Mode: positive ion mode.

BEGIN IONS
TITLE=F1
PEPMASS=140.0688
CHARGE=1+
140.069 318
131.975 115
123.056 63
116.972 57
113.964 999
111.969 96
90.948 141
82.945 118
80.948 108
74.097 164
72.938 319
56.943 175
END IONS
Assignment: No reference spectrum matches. No formula scored well. RT = 15 s

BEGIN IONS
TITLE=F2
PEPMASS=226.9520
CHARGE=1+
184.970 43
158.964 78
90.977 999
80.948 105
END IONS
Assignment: Likely salt cluster ion: C3H3O6Na4+. Confidence 0.97. RT = 17 s

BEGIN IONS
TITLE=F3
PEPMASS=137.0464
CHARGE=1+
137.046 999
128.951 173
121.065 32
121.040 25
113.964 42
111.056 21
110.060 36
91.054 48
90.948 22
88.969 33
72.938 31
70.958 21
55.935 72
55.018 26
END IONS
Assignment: Ion formula probably C5H5N4O+. A better scan would help confirm this. RT = 19 s

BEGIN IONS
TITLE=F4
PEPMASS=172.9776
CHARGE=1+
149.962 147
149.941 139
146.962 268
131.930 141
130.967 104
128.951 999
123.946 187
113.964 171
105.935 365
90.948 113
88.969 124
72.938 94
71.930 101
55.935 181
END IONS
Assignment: Reads as inorganic or metal-containing ion. Confidence 0.80. RT = 19 s

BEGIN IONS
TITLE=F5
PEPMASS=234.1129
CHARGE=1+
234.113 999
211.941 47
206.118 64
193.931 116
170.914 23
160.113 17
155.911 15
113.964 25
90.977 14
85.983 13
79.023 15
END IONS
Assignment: Ion formula probably C13H16NO3+. This ion alone may not settle the call. RT = 22 s

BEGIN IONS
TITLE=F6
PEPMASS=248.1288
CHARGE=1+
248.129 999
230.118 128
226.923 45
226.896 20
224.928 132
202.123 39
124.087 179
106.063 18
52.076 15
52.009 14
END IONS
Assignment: Ion formula probably C14H18NO3+. The call may need more than this one scan. RT = 24 s

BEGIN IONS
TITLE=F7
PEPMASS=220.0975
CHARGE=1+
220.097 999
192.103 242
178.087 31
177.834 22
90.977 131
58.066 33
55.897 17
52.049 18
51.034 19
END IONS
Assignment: Ion formula probably C12H14NO3+. Confidence 0.83. RT = 30 s.
Peak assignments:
58.066 = C3H8N+ (C9H6O3 lost)
178.087 = C10H12NO2+ (C2H2O lost)
192.103 = C11H14NO2+ (CO lost)
220.097 = precursor

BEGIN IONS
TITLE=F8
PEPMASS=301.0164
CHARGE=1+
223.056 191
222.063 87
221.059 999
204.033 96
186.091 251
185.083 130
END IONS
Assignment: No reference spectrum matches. Candidate ion formulas, none certain: C10H10ClN4O3S+ (66% of fragment height). Losses from the precursor: SO3 to 221.059. RT = 42 s

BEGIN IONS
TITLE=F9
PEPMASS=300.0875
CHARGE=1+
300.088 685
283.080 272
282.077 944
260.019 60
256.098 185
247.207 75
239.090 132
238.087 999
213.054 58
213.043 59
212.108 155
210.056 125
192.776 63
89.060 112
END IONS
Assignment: C16H14NO5+; most likely C16H13NO5 as [M+H]+. No structure assigned. Confidence 0.90. RT = 52 s.
Peak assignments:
210.056 = C13H8NO2+ (C3H6O3 lost)
212.108 = C14H14NO+ (C2O4 lost)
238.087 = C15H12NO2+ (CH2O3 lost)
256.098 = C15H14NO3+ (CO2 lost)
282.077 = C16H12NO4+ (H2O lost)
300.088 = precursor

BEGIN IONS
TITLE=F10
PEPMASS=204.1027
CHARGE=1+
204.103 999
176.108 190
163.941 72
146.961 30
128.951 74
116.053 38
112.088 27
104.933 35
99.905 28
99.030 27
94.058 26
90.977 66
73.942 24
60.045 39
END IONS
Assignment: Ion formula probably C12H14NO2+. A better scan would help confirm this. RT = 60 s

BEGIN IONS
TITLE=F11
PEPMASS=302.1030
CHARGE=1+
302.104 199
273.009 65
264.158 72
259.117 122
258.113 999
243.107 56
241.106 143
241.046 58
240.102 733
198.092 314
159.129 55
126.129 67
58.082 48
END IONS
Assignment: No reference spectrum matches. Candidate ion formulas, none certain: C16H16NO5+ (50% of fragment height). If right, neutral C16H15NO5, [M+H]+. Under C16H16NO5+: peaks explained: 258.113 C15H16NO3+, 240.102 C15H14NO2+, 198.092 C13H12NO+. Losses from the precursor: CO2 to 258.113. RT = 110 s

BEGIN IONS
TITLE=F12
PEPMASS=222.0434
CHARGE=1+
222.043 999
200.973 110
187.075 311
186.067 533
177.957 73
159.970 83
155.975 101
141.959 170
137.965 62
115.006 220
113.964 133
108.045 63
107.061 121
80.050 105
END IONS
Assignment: Ion formula probably C10H9ClN3O+. Confidence 0.65. RT = 120 s.
Peak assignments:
80.050 = C5H6N+ (C5H3ClN2O lost)
107.061 = C6H7N2+ (C4H2ClNO lost)
108.045 = C6H6NO+ (C4H3ClN2 lost)
115.006 = C4H4ClN2+ (C6H5NO lost)
186.067 = C10H8N3O+ (HCl lost)
187.075 = C10H9N3O+•
222.043 = precursor

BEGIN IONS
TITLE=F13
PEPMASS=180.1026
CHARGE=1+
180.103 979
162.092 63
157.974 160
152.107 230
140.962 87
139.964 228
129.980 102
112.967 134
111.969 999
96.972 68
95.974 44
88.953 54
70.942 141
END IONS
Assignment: C10H14NO2+; most likely C10H13NO2 as [M+H]+. No structure assigned. Some main peaks are unassigned, so the spectrum may be mixed. RT = 120 s

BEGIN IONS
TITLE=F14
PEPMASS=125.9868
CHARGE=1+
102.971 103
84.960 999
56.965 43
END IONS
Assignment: Likely calcium adduct ion: CaC3H4NO2+. Confidence 0.65. RT = 129 s

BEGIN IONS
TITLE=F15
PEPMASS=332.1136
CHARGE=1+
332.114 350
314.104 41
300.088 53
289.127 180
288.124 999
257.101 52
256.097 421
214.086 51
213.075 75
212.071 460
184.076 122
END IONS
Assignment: C17H18NO6+; most likely C17H17NO6 as [M+H]+. No structure assigned. Confidence 0.73. RT = 138 s.
Structure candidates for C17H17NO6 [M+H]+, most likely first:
COC(=O)Oc1c(C)nc(C)c(OC(=O)OC)c1-c1ccccc1 (16%)
something else (84%)
Peak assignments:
184.076 = C12H10NO+ (C5H8O5 lost)
212.071 = C13H10NO2+ (C4H8O4 lost)
214.086 = C13H12NO2+ (C4H6O4 lost)
256.097 = C15H14NO3+ (C2H4O3 lost)
288.124 = C16H18NO4+ (CO2 lost)
300.088 = C16H14NO5+ (CH4O lost)
314.104 = C17H16NO5+ (H2O lost)
332.114 = precursor

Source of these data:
MS platform: Q Exactive
Sample: method: Q Exactive, C18 reverse phase, positive mode; run type: pooled QC
Data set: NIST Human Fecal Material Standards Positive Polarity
